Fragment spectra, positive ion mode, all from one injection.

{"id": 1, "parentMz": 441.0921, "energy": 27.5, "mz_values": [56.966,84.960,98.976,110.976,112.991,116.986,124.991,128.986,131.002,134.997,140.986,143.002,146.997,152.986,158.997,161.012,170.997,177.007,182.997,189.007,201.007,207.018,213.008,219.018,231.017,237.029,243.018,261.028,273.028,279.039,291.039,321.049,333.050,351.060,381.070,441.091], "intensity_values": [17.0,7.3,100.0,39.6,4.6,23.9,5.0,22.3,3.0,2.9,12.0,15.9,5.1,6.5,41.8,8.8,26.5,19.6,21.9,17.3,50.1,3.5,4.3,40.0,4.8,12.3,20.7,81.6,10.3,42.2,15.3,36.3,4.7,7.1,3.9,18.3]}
Likely metal adduct ion. (p = 0.61).

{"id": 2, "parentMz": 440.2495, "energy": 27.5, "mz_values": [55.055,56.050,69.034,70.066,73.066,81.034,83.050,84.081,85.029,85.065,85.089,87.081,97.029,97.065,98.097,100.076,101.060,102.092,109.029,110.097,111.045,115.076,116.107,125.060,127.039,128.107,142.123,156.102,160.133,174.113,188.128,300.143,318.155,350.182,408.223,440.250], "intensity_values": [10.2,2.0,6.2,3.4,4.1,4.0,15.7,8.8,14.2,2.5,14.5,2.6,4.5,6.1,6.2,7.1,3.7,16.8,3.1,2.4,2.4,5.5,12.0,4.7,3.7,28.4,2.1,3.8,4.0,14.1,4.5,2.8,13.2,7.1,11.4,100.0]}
Mass differences fit CH4O to 408.223. By mass alone: 174.113 C8H16NO3+, 160.133 C8H18NO2+, 156.102 C8H14NO2+, 142.123 C8H16NO+, 128.107 C7H14NO+, 127.039 C6H7O3+, 125.060 C7H9O2+, 116.107 C6H14NO+, 115.076 C6H11O2+, 111.045 C6H7O2+, 110.097 C7H12N+, 109.029 C6H5O2+, 102.092 C5H12NO+, 101.060 C5H9O2+, 100.076 C5H10NO+, 98.097 C6H12N+, 97.065 C6H9O+, 97.029 C5H5O2+. No formula scored well. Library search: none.

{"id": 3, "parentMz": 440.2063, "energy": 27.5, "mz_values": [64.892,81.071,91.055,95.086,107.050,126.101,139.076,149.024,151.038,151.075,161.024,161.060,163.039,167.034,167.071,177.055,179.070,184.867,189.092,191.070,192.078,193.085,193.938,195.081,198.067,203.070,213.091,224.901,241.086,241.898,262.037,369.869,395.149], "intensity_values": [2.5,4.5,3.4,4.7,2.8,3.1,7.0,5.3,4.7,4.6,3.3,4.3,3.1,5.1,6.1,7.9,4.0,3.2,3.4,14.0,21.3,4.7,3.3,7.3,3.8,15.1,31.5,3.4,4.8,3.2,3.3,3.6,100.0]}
Mass differences fit C2H7N to 395.149. By mass alone: 167.071 C9H11O3+, 139.076 C8H11O2+. No formula scored well. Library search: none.

{"id": 4, "parentMz": 439.2847, "energy": 27.5, "mz_values": [55.055,67.055,69.071,79.055,81.071,83.086,89.060,91.055,93.071,95.086,105.070,107.050,107.086,109.102,119.086,121.065,121.102,123.117,133.102,135.044,135.117,147.117,149.060,149.133,159.117,161.133,163.039,163.148,175.148,177.163,181.050,189.164,191.179,203.180,421.349,439.284], "intensity_values": [17.3,46.2,44.1,24.6,90.8,16.6,20.5,28.1,54.3,92.2,49.4,37.3,62.2,87.9,53.5,18.9,50.8,43.4,45.3,100.0,46.1,26.1,20.2,36.0,19.4,20.1,89.9,18.6,20.9,21.9,39.3,20.3,17.7,38.9,25.0,57.0], "assignment": ["C4H7+","C5H7+","C5H9+","C6H7+","C6H9+","C6H11+","","C7H7+","C7H9+","C7H11+","C8H9+","C7H7O+","C8H11+","C8H13+","C9H11+","C8H9O+","C9H13+","C9H15+","C10H13+","C8H7O2+","C10H15+","C11H15+","C9H9O2+","C11H17+","C12H15+","C12H17+","C9H7O3+","C12H19+","C13H19+","C13H21+","C9H9O4+","C14H21+","C14H23+","C15H23+","","precursor"]}
Likely formula C28H38O4 ([M+H]+, ion C28H39O4+). Class: Prenol lipids. (p = 0.78).

{"id": 5, "parentMz": 439.2847, "energy": 27.5, "mz_values": [55.055,67.055,69.071,71.050,79.055,81.071,91.055,93.071,95.086,105.070,107.050,107.086,109.102,119.086,121.102,123.117,127.112,133.101,135.044,135.117,137.060,147.117,149.133,161.060,163.039,163.075,175.076,177.091,189.055,189.092,203.070,203.107,277.139,353.210,421.273,439.284], "intensity_values": [17.6,37.0,21.9,19.0,31.3,100.0,26.5,51.2,92.4,29.0,36.1,58.0,80.7,36.8,34.7,37.2,18.4,32.0,98.3,66.8,32.2,18.4,20.4,24.8,68.1,18.3,21.8,21.9,17.4,22.5,25.3,29.3,20.7,22.8,27.2,18.6], "assignment": ["C4H7+","C5H7+","C5H9+","C4H7O+","C6H7+","C6H9+","C7H7+","C7H9+","C7H11+","C8H9+","C7H7O+","C8H11+","C8H13+","C9H11+","C9H13+","C9H15+","C8H15O+","C10H13+","C8H7O2+","C10H15+","C8H9O2+","C11H15+","C11H17+","C10H9O2+","C9H7O3+","C10H11O2+","C11H11O2+","C11H13O2+","C11H9O3+","C12H13O2+","C12H11O3+","C13H15O2+","","","","precursor"]}
Likely formula C28H38O4 ([M+H]+, ion C28H39O4+). Class: Prenol lipids. (p = 0.78).

{"id": 6, "parentMz": 439.2849, "energy": 27.5, "mz_values": [55.055,67.055,69.071,79.055,81.071,91.055,93.071,95.086,105.070,107.050,107.086,109.102,111.117,119.086,121.065,121.102,123.117,133.101,135.044,135.117,137.060,139.112,147.117,149.060,149.133,161.060,163.039,165.019,175.076,177.055,189.091,203.071,203.107,203.179,269.081,285.149], "intensity_values": [20.8,37.9,100.0,23.2,80.0,15.8,42.2,70.5,32.7,31.3,44.1,61.3,17.6,29.7,17.3,35.1,25.2,17.9,80.4,24.2,16.1,20.3,21.3,12.8,22.6,16.8,53.7,13.4,13.8,16.2,13.7,13.7,35.9,14.4,16.2,15.2], "assignment": ["C4H7+","C5H7+","C5H9+","C6H7+","C6H9+","C7H7+","C7H9+","C7H11+","C8H9+","C7H7O+","C8H11+","C8H13+","C8H15+","C9H11+","C8H9O+","C9H13+","C9H15+","C10H13+","C8H7O2+","C10H15+","C8H9O2+","C9H15O+","C11H15+","C9H9O2+","C11H17+","C10H9O2+","C9H7O3+","C8H5O4+","C11H11O2+","C10H9O3+","C12H13O2+","C12H11O3+","C13H15O2+","C15H23+","C16H13O4+","C18H21O3+"]}
Likely formula C28H38O4 ([M+H]+, ion C28H39O4+). Class: Prenol lipids. (p = 0.78).

{"id": 7, "parentMz": 439.2846, "energy": 27.5, "mz_values": [55.055,67.055,69.071,79.055,81.071,91.055,93.071,95.086,98.976,105.070,107.050,107.086,109.102,111.045,119.086,121.101,123.117,133.101,135.044,135.117,145.101,161.060,163.039,177.055,189.091,203.071,203.107,203.180,243.065,257.081,258.089,259.097,301.144,303.018,397.132,439.283], "intensity_values": [18.3,29.3,26.8,15.7,53.3,100.0,31.6,82.0,17.1,22.2,21.3,32.8,43.7,31.8,21.5,18.9,14.2,18.6,55.4,19.4,14.7,27.0,44.5,12.4,12.4,14.5,23.3,15.8,97.5,21.6,37.2,16.5,52.8,14.4,20.3,21.2], "assignment": ["C4H7+","C5H7+","C5H9+","C6H7+","C6H9+","C7H7+","C7H9+","C7H11+","","C8H9+","C7H7O+","C8H11+","C8H13+","C6H7O2+","C9H11+","C9H13+","C9H15+","C10H13+","C8H7O2+","C10H15+","C11H13+","C10H9O2+","C9H7O3+","C10H9O3+","C12H13O2+","C12H11O3+","C13H15O2+","C15H23+","C14H11O4+","C15H13O4+","C15H14O4+•","C15H15O4+","C18H21O4+","","","precursor"]}
Likely formula C28H38O4 ([M+H]+, ion C28H39O4+). Class: Prenol lipids. (p = 0.75).

{"id": 8, "parentMz": 439.1968, "energy": 27.5, "mz_values": [67.055,69.034,69.071,81.034,81.071,85.029,85.065,91.055,93.071,95.050,95.086,97.029,97.065,99.045,99.081,105.070,107.086,109.029,109.065,109.102,115.076,119.086,121.101,127.039,131.086,133.101,135.080,155.143,161.060,173.133,177.091,191.143,201.090,219.102,277.145,421.187], "intensity_values": [37.3,27.8,19.9,49.9,36.6,25.0,18.4,14.4,20.9,27.8,27.8,21.5,18.6,18.4,17.4,24.1,24.3,19.1,25.9,100.0,14.5,14.9,20.1,23.3,18.9,37.9,22.6,24.1,18.1,22.8,18.8,46.3,19.3,33.5,14.2,21.0], "assignment": ["C5H7+","C4H5O+","C5H9+","C5H5O+","C6H9+","C4H5O2+","C5H9O+","C7H7+","C7H9+","C6H7O+","C7H11+","C5H5O2+","C6H9O+","C5H7O2+","C6H11O+","C8H9+","C8H11+","C6H5O2+","C7H9O+","C8H13+","C6H11O2+","C9H11+","C9H13+","C6H7O3+","C10H11+","C10H13+","C9H11O+","C10H19O+","C10H9O2+","C13H17+","C11H13O2+","C13H19O+","C13H13O2+","C13H15O3+","","C22H29O8+"]}
Tentative composition C22H31O9+. (p = 0.76).

{"id": 9, "parentMz": 433.3104, "energy": 27.5, "mz_values": [55.055,59.050,67.055,79.055,81.071,85.066,91.055,93.071,95.086,105.070,107.086,109.102,117.070,119.086,121.102,125.096,129.070,131.086,133.101,135.117,137.096,142.078,143.086,145.101,147.117,151.112,157.102,159.117,169.026,169.102,171.117,183.118,185.133,209.133,283.061,313.071], "intensity_values": [35.0,60.1,12.7,20.5,18.8,100.0,59.0,32.0,28.3,45.9,29.0,17.3,14.3,68.9,26.0,20.0,12.4,25.3,32.8,13.4,26.6,13.3,24.1,29.2,14.2,33.0,26.9,18.3,12.5,12.8,18.4,13.5,12.7,14.0,15.2,14.8], "assignment": ["C4H7+","C3H7O+","C5H7+","C6H7+","C6H9+","C5H9O+","C7H7+","C7H9+","C7H11+","C8H9+","C8H11+","C8H13+","C9H9+","C9H11+","C9H13+","C8H13O+","C10H9+","C10H11+","C10H13+","C10H15+","C9H13O+","C11H10+•","C11H11+","C11H13+","C11H15+","C10H15O+","C12H13+","C12H15+","","C13H13+","C13H15+","C14H15+","C14H17+","C16H17+","",""]}
Tentative composition C30H41O2+. Class: Prenol lipids. (p = 0.81).
Structure candidates for C30H42O3 [M+H-H2O]+, most likely first: CC(C=CC=C(C)C=CC1=C(C)CC(O)CC1(C)C)=CC=CC=C(C)C=CC(=O)C(C)(C)O (0.06) | CC(C=CC=C(C)C=CC12OC1(C)CC(O)CC2(C)C)=CC=CC=C(C)C=CC=C(C)CO (in silico) (0.05) | something else (0.89)

{"id": 10, "parentMz": 433.1261, "energy": 27.5, "mz_values": [89.035,99.116,113.139,121.029,125.062,149.024,165.019,256.078,271.061,283.060,284.068,295.061,297.077,309.076,313.070,323.090,337.072,349.066,365.139,367.085,379.079,393.133,397.093,410.174,415.106,421.115,422.128,430.118,433.126], "intensity_values": [1.1,1.2,1.2,1.7,1.0,4.0,1.8,1.1,2.7,12.9,1.8,1.5,1.6,2.8,9.1,3.9,4.5,1.5,3.3,1.9,2.1,3.7,3.9,1.2,3.9,2.6,4.9,4.0,100.0], "assignment": ["","","","C7H5O2+","","C8H5O3+","C8H5O4+","","C15H11O5+","C16H11O5+","C16H12O5+•","C17H11O5+","C17H13O5+","C18H13O5+","C17H13O6+","C17H16NaO5+","C19H13O6+","","C22H21O5+","","C19H16NaO7+","C23H21O6+","","","","","","","precursor"]}
Likely formula C23H22O7 ([M+Na]+, ion C23H22NaO7+). (p = 0.76).

{"id": 11, "parentMz": 433.1262, "energy": 27.5, "mz_values": [67.055,79.055,81.071,93.071,95.086,105.071,107.086,109.102,119.050,119.086,121.029,127.039,133.101,163.039,165.018,183.030,267.066,271.060,281.082,283.060,284.067,295.061,297.076,305.083,309.075,313.071,323.091,325.071,337.071,349.071,361.070,367.083,379.081,397.093,415.104,433.126], "intensity_values": [2.5,3.1,3.6,2.8,2.7,2.6,2.3,3.1,2.5,2.1,8.5,4.0,1.8,1.9,8.5,4.1,5.5,14.6,4.5,62.6,9.2,9.3,4.1,2.0,11.4,44.0,10.6,2.4,21.1,4.9,4.6,9.9,7.3,11.8,14.5,100.0], "assignment": ["","C6H7+","C6H9+","C7H9+","C7H11+","C8H9+","","C8H13+","","","C7H5O2+","C6H7O3+","","","C8H5O4+","C8H7O5+","C16H11O4+","C15H11O5+","C17H13O4+","C16H11O5+","C14H13NaO5+•","C17H11O5+","C17H13O5+","","","C17H13O6+","C19H15O5+","","C19H13O6+","C20H13O6+","","","","","","precursor"]}
Likely formula C23H22O7 ([M+Na]+, ion C23H22NaO7+). (p = 0.77).

{"id": 12, "parentMz": 433.1265, "energy": 27.5, "mz_values": [81.070,91.055,119.050,121.029,163.039,165.018,183.029,267.065,271.060,281.079,283.060,284.068,293.079,295.060,297.075,308.068,309.074,313.035,313.071,323.091,337.071,349.070,361.069,365.139,367.081,379.082,393.133,397.092,397.176,413.123,415.103,415.187,421.112,422.128,430.116,433.124], "intensity_values": [3.0,3.0,2.9,6.1,2.7,6.8,2.7,3.7,11.3,3.5,47.7,10.0,60.8,5.2,4.0,2.4,5.5,2.5,38.3,9.6,17.1,2.6,4.0,7.8,11.4,7.2,7.8,10.7,2.8,2.8,10.9,16.2,5.1,6.1,4.8,100.0], "assignment": ["C6H9+","C7H7+","C8H7O+","C7H5O2+","C9H7O3+","C8H5O4+","C8H7O5+","C16H11O4+","C15H11O5+","C15H14NaO4+","C16H11O5+","C16H12O5+•","C16H14NaO4+","C17H11O5+","C17H13O5+","","C16H14NaO5+","C16H9O7+","C17H13O6+","","C19H13O6+","C18H14NaO6+","C19H14NaO6+","C22H21O5+","","","C23H21O6+","","","","","","","","","precursor"]}
Likely formula C23H22O7 ([M+Na]+, ion C23H22NaO7+). (p = 0.75).

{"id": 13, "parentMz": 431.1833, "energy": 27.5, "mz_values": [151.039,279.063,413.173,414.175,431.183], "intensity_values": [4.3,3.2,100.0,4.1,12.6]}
Mass differences fit H2O to 413.173. Formula candidates: C25H28NaO5+, score 0.65; C21H32ClO7+, score 0.17. If right, neutral C25H28O5, [M+Na]+. Under C25H28NaO5+: main product ions: 413.173 C25H26NaO4+, 151.039 C8H7O3+. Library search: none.

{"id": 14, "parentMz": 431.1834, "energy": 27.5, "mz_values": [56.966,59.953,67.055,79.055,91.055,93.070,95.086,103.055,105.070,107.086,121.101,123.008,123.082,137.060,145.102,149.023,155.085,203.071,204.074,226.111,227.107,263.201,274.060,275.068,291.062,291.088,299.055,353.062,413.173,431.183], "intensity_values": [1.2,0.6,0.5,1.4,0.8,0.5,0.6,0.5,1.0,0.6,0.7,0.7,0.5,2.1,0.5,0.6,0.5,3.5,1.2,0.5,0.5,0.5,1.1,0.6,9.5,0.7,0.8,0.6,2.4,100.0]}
Mass differences fit H2O to 413.173. By mass alone: 145.102 C11H13+, 121.101 C9H13+, 107.086 C8H11+, 105.070 C8H9+, 103.055 C8H7+, 93.070 C7H9+, 91.055 C7H7+, 79.055 C6H7+. No formula scored well. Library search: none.

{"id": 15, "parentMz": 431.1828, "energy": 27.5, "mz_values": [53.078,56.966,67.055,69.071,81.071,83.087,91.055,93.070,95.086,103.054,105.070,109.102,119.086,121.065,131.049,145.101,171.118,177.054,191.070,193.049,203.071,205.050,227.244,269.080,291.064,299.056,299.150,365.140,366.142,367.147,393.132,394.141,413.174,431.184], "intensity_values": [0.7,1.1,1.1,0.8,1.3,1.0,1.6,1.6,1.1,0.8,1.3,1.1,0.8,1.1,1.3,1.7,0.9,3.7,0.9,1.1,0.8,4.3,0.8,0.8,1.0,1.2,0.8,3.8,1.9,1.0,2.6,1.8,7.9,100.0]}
By mass alone: 145.101 C11H13+, 121.065 C8H9O+, 119.086 C9H11+, 109.102 C8H13+, 105.070 C8H9+, 103.054 C8H7+, 95.086 C7H11+, 93.070 C7H9+, 91.055 C7H7+. Commonly read as 91.055 (benzyl or tropylium), though other structures fit. No formula scored well. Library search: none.

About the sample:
Organism listed for the study: Amorpha fruticosa
Acquired on: Q Exactive
Dataset: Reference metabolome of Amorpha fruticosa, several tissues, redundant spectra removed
